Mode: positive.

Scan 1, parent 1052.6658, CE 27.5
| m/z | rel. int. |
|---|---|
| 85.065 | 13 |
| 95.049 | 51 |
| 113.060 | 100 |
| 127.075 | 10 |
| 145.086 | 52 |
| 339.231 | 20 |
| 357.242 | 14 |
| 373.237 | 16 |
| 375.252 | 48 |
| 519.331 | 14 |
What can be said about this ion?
Low-mass fragments fit 145.086 C7H13O3+, 127.075 C7H11O2+, 113.060 C6H9O2+, 95.049 C6H7O+, 85.065 C5H9O+.

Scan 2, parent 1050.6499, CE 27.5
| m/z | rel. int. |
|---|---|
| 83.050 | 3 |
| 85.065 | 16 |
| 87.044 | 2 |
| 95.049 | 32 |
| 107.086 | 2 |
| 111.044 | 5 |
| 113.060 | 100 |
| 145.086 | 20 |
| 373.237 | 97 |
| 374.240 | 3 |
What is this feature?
Low-mass fragments fit 145.086 C7H13O3+, 113.060 C6H9O2+, 111.044 C6H7O2+, 95.049 C6H7O+, 85.065 C5H9O+.

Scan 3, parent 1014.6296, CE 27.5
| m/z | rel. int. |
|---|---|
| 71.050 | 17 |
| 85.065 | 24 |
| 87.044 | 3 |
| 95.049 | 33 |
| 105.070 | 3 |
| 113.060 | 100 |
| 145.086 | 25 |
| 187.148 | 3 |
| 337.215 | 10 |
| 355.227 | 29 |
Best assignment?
Low-mass fragments fit 145.086 C7H13O3+, 113.060 C6H9O2+, 95.049 C6H7O+, 85.065 C5H9O+, 71.050 C4H7O+.

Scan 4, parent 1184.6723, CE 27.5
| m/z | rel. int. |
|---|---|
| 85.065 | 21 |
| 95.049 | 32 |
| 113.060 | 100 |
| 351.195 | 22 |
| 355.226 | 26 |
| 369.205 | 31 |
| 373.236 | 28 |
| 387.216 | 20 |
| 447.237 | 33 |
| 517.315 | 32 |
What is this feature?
Low-mass fragments fit 113.060 C6H9O2+, 95.049 C6H7O+, 85.065 C5H9O+.

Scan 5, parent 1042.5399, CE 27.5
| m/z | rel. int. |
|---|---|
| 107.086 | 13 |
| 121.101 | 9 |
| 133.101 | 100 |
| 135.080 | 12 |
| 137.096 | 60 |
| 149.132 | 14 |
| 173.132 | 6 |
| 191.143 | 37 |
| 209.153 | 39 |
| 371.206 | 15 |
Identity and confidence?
Low-mass fragments fit 173.132 C13H17+, 149.132 C11H17+, 137.096 C9H13O+, 135.080 C9H11O+, 133.101 C10H13+, 121.101 C9H13+, 107.086 C8H11+.

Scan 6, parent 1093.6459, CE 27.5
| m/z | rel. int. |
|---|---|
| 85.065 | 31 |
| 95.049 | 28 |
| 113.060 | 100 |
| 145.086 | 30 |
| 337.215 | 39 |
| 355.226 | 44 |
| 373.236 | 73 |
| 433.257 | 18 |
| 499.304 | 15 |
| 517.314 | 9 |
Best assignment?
Low-mass fragments fit 145.086 C7H13O3+, 113.060 C6H9O2+, 95.049 C6H7O+, 85.065 C5H9O+.

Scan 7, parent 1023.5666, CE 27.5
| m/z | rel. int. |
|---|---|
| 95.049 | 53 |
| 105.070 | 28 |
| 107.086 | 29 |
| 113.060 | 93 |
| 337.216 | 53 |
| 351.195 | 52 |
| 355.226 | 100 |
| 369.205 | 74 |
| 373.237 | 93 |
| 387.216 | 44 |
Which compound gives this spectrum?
Low-mass fragments fit 113.060 C6H9O2+, 107.086 C8H11+, 105.070 C8H9+, 95.049 C6H7O+.

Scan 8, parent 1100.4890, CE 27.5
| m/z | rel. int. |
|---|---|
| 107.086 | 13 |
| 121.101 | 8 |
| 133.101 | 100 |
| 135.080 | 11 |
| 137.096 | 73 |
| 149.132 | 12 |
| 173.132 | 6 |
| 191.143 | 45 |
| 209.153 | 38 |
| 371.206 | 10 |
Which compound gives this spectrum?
Low-mass fragments fit 173.132 C13H17+, 149.132 C11H17+, 137.096 C9H13O+, 135.080 C9H11O+, 133.101 C10H13+, 121.101 C9H13+, 107.086 C8H11+.

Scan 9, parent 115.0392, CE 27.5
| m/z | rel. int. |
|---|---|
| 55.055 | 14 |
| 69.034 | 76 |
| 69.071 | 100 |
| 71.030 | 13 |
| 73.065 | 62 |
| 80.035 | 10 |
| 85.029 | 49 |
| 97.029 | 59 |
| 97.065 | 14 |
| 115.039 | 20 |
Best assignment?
Likely formula C5H6O3 ([M+H]+, ion C5H7O3+).
Peak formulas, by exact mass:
m/z 115.039 precursor
m/z 97.029 C5H5O2+ loss of H2O
m/z 85.029 C4H5O2+ loss of CH2O
m/z 69.034 C4H5O+ loss of CH2O2
Structure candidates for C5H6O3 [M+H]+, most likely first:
CC1=C(O)C(=O)CO1 (14%)
2,3,4-Pentanetrione, CC(=O)C(=O)C(C)=O (4%)
other (82%)

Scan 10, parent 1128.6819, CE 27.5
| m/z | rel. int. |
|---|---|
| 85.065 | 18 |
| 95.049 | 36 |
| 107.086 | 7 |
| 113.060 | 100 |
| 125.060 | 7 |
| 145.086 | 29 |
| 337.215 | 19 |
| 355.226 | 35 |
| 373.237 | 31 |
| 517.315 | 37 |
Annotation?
Low-mass fragments fit 145.086 C7H13O3+, 125.060 C7H9O2+, 113.060 C6H9O2+, 107.086 C8H11+, 95.049 C6H7O+, 85.065 C5H9O+.

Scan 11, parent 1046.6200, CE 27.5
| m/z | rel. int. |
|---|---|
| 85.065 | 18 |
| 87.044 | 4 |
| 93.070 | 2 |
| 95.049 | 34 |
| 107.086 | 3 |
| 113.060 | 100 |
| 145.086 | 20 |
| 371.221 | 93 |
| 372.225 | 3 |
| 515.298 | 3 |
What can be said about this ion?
Low-mass fragments fit 145.086 C7H13O3+, 113.060 C6H9O2+, 95.049 C6H7O+, 85.065 C5H9O+.

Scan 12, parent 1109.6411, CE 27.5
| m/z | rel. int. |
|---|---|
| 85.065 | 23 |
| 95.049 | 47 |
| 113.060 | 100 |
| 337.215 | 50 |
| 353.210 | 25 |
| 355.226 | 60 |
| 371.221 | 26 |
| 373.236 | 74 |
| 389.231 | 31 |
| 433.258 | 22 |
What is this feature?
Low-mass fragments fit 113.060 C6H9O2+, 95.049 C6H7O+, 85.065 C5H9O+.

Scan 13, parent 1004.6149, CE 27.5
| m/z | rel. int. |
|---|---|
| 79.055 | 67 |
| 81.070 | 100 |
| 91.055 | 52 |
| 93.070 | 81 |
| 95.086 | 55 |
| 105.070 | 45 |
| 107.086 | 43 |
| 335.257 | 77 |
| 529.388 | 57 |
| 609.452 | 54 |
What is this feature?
Low-mass fragments fit 107.086 C8H11+, 105.070 C8H9+, 95.086 C7H11+, 93.070 C7H9+, 91.055 C7H7+, 81.070 C6H9+, 79.055 C6H7+.

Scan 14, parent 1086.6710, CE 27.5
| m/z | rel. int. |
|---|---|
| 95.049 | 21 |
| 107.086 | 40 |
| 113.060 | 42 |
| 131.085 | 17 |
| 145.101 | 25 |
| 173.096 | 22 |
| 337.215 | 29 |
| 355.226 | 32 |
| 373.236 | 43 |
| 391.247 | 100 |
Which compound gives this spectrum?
Low-mass fragments fit 145.101 C11H13+, 131.085 C10H11+, 113.060 C6H9O2+, 107.086 C8H11+, 95.049 C6H7O+.

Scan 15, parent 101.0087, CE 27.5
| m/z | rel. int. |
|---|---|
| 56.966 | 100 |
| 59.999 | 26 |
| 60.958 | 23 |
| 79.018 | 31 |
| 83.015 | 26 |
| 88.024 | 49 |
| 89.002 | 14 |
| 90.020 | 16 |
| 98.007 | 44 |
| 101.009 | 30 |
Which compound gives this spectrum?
No confident match or formula.

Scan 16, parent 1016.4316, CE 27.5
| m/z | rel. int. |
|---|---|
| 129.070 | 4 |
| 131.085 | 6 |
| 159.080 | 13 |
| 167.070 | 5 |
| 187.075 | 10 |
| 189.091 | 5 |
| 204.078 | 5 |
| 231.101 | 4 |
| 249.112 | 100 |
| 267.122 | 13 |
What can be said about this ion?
Low-mass fragments fit 159.080 C11H11O+, 131.085 C10H11+.

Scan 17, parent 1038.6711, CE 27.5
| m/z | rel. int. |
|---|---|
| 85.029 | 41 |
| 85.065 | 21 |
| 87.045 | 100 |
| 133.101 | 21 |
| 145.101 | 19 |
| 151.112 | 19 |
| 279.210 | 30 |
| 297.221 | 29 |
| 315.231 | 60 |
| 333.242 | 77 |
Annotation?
Low-mass fragments fit 151.112 C10H15O+, 145.101 C11H13+, 133.101 C10H13+, 87.045 C4H7O2+, 85.065 C5H9O+, 85.029 C4H5O2+.

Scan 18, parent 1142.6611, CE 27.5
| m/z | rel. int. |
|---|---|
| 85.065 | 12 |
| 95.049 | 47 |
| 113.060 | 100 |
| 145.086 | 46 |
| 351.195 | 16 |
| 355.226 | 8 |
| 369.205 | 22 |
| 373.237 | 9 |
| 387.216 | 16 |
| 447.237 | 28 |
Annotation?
Low-mass fragments fit 145.086 C7H13O3+, 113.060 C6H9O2+, 95.049 C6H7O+, 85.065 C5H9O+.

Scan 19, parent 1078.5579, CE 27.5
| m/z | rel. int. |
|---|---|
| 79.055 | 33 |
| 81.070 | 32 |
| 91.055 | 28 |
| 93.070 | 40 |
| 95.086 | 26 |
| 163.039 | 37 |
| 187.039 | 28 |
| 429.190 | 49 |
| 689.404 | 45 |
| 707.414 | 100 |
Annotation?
Low-mass fragments fit 95.086 C7H11+, 93.070 C7H9+, 91.055 C7H7+, 81.070 C6H9+, 79.055 C6H7+.

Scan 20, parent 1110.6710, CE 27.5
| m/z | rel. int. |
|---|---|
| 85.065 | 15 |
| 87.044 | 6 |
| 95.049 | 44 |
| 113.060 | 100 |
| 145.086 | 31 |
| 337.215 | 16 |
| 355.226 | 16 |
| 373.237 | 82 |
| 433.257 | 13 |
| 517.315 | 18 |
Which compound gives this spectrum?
Low-mass fragments fit 145.086 C7H13O3+, 113.060 C6H9O2+, 95.049 C6H7O+, 87.044 C4H7O2+, 85.065 C5H9O+.

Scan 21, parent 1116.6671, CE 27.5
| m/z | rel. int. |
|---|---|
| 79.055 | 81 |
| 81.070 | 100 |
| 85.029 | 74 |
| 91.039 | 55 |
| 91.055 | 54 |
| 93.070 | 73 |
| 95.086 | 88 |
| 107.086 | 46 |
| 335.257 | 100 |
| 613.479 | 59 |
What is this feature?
Low-mass fragments fit 107.086 C8H11+, 95.086 C7H11+, 93.070 C7H9+, 91.055 C7H7+, 91.039 C3H7O3+, 85.029 C4H5O2+, 81.070 C6H9+, 79.055 C6H7+.

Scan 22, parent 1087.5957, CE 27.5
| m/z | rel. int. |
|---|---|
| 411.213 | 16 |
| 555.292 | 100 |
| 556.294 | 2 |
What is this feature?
Ion formula probably C60H88NaO16+. Much of the strong signal is not assigned to this ion.

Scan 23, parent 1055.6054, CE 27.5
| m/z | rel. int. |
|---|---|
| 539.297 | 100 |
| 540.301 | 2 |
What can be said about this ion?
Ion formula probably C60H88NaO14+. Much of the strong signal is not assigned to this ion.

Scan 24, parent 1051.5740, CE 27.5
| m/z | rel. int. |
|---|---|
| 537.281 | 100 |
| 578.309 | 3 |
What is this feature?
The ion is C60H84NaO14+. Much of the strong signal is not assigned to this ion.

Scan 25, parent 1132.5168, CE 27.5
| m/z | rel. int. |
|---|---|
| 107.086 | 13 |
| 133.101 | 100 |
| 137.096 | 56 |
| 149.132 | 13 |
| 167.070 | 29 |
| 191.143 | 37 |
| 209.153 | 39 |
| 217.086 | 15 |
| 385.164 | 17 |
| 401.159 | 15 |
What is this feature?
Low-mass fragments fit 149.132 C11H17+, 137.096 C9H13O+, 133.101 C10H13+, 107.086 C8H11+.

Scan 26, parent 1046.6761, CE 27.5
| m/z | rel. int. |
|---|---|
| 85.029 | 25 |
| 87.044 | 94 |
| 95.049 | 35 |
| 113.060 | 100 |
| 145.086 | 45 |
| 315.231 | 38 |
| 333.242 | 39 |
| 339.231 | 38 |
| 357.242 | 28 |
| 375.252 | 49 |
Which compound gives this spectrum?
Low-mass fragments fit 145.086 C7H13O3+, 113.060 C6H9O2+, 95.049 C6H7O+, 87.044 C4H7O2+, 85.029 C4H5O2+.

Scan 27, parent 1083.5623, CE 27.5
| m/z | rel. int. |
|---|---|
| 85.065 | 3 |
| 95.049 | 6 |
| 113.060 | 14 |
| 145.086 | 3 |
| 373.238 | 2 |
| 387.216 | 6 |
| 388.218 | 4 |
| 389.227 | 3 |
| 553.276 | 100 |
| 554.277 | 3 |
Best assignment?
Low-mass fragments fit 113.060 C6H9O2+, 95.049 C6H7O+.

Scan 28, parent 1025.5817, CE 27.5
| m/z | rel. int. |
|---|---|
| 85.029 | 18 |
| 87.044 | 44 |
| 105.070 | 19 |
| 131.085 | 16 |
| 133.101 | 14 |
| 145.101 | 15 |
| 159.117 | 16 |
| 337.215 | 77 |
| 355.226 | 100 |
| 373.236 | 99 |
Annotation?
Low-mass fragments fit 159.117 C12H15+, 145.101 C11H13+, 133.101 C10H13+, 131.085 C10H11+, 105.070 C8H9+, 87.044 C4H7O2+, 85.029 C4H5O2+.

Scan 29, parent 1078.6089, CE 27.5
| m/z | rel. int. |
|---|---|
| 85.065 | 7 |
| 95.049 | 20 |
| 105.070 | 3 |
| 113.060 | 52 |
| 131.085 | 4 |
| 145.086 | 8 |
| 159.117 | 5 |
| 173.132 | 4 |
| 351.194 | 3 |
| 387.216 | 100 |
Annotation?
Low-mass fragments fit 145.086 C7H13O3+, 113.060 C6H9O2+, 95.049 C6H7O+, 85.065 C5H9O+.

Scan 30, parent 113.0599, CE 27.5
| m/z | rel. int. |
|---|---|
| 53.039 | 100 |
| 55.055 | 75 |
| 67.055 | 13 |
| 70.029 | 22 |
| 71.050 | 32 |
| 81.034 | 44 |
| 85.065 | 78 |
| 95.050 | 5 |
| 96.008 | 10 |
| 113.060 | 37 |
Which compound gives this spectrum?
Likely formula C6H8O2 ([M+H]+, ion C6H9O2+).
Peak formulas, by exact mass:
m/z 113.060 precursor
m/z 95.050 C6H7O+ loss of H2O
m/z 85.065 C5H9O+ loss of CO
m/z 81.034 C5H5O+ loss of CH4O
m/z 71.050 C4H7O+ loss of C2H2O
m/z 67.055 C5H7+ loss of CH2O2
m/z 55.055 C4H7+ loss of C2H2O2
m/z 53.039 C4H5+ loss of C2H4O2

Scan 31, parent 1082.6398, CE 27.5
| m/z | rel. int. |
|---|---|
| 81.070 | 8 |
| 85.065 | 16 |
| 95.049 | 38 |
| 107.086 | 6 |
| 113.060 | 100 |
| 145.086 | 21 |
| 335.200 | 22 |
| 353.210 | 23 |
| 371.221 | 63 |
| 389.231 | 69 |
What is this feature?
Low-mass fragments fit 145.086 C7H13O3+, 113.060 C6H9O2+, 107.086 C8H11+, 95.049 C6H7O+, 85.065 C5H9O+, 81.070 C6H9+.

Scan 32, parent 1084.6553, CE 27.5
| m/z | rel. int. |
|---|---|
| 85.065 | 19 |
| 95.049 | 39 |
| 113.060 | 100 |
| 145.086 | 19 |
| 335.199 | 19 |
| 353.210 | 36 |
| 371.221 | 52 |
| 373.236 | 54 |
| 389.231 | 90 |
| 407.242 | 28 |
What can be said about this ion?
Low-mass fragments fit 145.086 C7H13O3+, 113.060 C6H9O2+, 95.049 C6H7O+, 85.065 C5H9O+.

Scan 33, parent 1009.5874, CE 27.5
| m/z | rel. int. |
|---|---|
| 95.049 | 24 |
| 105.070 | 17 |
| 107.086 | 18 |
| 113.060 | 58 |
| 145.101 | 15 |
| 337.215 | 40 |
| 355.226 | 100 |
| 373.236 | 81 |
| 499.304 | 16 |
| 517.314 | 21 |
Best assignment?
Low-mass fragments fit 145.101 C11H13+, 113.060 C6H9O2+, 107.086 C8H11+, 105.070 C8H9+, 95.049 C6H7O+.

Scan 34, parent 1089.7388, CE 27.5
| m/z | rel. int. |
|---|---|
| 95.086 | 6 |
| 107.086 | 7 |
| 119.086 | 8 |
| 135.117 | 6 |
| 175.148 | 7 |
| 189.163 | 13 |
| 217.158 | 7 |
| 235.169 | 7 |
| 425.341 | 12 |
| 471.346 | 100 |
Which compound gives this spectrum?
Low-mass fragments fit 135.117 C10H15+, 119.086 C9H11+, 107.086 C8H11+, 95.086 C7H11+.

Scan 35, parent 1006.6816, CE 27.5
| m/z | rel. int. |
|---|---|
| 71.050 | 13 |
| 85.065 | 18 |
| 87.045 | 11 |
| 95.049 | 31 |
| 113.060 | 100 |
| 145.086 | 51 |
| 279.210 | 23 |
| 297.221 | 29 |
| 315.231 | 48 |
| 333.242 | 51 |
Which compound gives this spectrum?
Low-mass fragments fit 145.086 C7H13O3+, 113.060 C6H9O2+, 95.049 C6H7O+, 87.045 C4H7O2+, 85.065 C5H9O+.

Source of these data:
Source given for the study: Crataegus pinnatifida
Instrument: Q Exactive
Project: Reference metabolome of Crataegus pinnatifida, several tissues, redundant spectra removed
